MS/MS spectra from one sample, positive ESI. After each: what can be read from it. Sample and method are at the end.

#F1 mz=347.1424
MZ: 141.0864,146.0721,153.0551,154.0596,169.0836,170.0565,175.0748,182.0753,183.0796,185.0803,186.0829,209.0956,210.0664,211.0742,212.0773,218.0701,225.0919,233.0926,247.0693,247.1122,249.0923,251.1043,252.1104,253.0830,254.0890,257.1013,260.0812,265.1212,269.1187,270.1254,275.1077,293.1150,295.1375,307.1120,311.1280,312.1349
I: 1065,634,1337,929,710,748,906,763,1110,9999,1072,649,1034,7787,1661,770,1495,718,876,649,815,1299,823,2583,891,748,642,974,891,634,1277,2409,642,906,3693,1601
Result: Fragments with one fitting formula: 153.0551 C8H9O3+. Formula: undetermined. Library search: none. Observed at 160 s.

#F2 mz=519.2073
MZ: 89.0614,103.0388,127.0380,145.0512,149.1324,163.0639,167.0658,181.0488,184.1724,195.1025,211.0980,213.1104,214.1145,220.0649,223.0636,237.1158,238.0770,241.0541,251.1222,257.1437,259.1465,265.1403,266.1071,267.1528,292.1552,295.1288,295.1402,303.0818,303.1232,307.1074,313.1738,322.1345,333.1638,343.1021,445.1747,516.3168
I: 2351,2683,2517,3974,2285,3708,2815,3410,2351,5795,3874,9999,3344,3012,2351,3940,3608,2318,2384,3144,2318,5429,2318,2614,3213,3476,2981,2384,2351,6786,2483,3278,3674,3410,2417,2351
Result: Neutral losses: C12H20O10 to 195.1025. Fragments with one fitting formula: 149.1324 C11H17+, 103.0388 C4H7O3+. Formula: undetermined. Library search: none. Observed at 177 s.

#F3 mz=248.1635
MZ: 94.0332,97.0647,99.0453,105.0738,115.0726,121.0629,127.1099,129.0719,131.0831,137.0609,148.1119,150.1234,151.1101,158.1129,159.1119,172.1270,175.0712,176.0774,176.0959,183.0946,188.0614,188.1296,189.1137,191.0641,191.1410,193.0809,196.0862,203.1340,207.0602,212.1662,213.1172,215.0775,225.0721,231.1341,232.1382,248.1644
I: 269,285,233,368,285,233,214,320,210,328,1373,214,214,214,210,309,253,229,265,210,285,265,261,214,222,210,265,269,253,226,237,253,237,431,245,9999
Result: Fragments with one fitting formula: 148.1119 C10H14N+. Formula: undetermined. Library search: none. Observed at 188 s.

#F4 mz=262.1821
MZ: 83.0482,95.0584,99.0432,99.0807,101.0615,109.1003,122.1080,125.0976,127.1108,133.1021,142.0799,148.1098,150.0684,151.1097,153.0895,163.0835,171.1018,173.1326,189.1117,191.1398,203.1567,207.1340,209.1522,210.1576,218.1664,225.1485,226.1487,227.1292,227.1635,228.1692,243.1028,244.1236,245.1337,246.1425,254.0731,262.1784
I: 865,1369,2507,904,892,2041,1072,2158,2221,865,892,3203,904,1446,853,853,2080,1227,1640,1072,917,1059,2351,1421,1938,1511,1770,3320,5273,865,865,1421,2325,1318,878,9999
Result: Fragments with one fitting formula: 173.1326 C13H17+, 133.1021 C10H13+, 99.0807 C6H11O+. Formula: undetermined. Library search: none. Observed at 189 s.

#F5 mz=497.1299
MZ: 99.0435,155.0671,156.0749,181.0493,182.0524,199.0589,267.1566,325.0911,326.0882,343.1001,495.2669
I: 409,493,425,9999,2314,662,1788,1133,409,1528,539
ann: C5H7O2+,-,-,C9H9O4+,-,C9H11O5+,-,C15H17O8+,-,C15H19O9+,-
Result: Best ion formula, uncertain: C22H25O13+. A better scan would help confirm this. Confidence 0.77. Observed at 195 s.
Chance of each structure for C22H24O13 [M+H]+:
COc1cc(C(=O)OCC2OC(Oc3ccc(O)c(C(=O)O)c3)C(O)C(O)C2O)cc(OC)c1O, p=0.09
COc1cc(C(=O)OCC2OC(Oc3cc(C(=O)O)ccc3O)C(O)C(O)C2O)cc(OC)c1O, p=0.04
none of these, p=0.87

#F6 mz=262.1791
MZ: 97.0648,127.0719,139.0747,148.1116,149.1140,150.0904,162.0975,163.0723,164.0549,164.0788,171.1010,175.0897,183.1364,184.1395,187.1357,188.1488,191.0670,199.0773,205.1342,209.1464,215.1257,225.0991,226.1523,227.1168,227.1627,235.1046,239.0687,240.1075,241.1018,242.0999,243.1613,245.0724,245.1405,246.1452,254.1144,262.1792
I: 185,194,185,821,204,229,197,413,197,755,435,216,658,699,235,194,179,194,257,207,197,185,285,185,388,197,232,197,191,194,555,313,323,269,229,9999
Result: Fragments with one fitting formula: 148.1116 C10H14N+. Formula: undetermined. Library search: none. Observed at 205 s.

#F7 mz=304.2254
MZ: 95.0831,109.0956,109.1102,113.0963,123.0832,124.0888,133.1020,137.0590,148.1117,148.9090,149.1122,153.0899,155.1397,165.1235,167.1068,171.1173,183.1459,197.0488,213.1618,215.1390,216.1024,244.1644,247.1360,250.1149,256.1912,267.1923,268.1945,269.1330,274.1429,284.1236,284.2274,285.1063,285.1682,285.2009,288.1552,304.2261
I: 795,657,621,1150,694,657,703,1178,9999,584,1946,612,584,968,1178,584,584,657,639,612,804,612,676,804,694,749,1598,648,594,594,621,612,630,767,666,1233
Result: Fragments with one fitting formula: 148.1117 C10H14N+. Formula: undetermined. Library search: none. Observed at 249 s.

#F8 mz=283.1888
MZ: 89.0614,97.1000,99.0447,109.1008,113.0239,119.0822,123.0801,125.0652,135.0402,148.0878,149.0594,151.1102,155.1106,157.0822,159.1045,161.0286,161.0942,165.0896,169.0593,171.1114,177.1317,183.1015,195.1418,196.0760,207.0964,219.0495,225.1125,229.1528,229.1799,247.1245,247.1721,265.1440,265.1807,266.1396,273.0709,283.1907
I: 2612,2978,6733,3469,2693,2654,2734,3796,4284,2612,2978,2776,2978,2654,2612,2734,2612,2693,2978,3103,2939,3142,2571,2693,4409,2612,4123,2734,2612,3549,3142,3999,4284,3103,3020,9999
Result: Best ion formula, uncertain: C16H27O4+. This spectrum alone may not be enough to confirm it. Some main peaks are unassigned, so the spectrum may be mixed. Observed at 263 s.

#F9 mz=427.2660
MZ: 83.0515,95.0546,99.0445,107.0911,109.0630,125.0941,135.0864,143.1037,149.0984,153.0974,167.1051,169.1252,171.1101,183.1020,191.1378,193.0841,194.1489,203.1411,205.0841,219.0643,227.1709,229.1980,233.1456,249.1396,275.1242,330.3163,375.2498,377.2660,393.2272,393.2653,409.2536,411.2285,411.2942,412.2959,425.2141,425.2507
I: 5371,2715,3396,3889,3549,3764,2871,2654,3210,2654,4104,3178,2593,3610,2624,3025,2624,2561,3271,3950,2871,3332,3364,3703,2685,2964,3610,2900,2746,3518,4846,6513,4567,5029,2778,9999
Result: Neutral losses: H2O to 409.2536. Fragments with one fitting formula: 99.0445 C5H7O2+. Formula: undetermined. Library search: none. Observed at 285 s.

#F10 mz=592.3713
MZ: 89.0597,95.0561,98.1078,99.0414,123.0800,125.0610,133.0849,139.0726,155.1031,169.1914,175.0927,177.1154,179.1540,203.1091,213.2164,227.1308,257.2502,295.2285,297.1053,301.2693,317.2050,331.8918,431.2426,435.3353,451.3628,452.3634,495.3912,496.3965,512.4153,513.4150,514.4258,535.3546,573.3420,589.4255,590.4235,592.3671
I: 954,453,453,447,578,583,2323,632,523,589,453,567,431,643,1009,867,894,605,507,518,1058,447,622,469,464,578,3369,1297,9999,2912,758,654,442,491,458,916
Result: Neutral losses: SO3 to 512.4153. Fragments with one fitting formula: 89.0597 C4H9O2+. Formula: undetermined. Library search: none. Observed at 382 s.

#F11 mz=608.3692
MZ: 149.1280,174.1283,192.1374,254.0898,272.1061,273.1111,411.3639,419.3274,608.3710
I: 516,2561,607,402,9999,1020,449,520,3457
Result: Fragments with one fitting formula: 174.1283 C12H16N+, 149.1280 C6H17N2O2+. Formula: undetermined. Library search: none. Observed at 386 s.

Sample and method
Listed for the study as a whole: Homo sapiens, environmental samples
Mass spectrometer: maXis
Preparation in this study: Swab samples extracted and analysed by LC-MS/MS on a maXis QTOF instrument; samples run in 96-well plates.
Material: house floor surface
Study: Amazon skin and environmental samples
Tags: Amazon, skin, environment
